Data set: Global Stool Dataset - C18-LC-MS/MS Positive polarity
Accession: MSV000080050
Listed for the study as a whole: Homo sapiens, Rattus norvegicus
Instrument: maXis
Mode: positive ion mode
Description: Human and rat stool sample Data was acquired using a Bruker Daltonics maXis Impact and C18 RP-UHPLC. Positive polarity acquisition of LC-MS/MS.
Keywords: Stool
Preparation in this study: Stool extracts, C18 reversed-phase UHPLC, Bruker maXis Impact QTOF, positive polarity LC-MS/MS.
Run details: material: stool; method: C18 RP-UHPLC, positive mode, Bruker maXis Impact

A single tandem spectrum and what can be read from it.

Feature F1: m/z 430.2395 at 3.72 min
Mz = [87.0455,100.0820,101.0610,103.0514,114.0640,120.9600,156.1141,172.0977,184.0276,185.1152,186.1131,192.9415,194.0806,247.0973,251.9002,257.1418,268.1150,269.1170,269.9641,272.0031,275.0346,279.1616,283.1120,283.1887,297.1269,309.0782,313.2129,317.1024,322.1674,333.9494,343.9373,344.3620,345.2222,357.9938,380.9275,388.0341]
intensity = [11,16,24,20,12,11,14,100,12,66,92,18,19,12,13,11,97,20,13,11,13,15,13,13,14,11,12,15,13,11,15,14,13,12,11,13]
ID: Candidate ion formulas, none certain: C25H36NO3S+ (57% of fragment height).
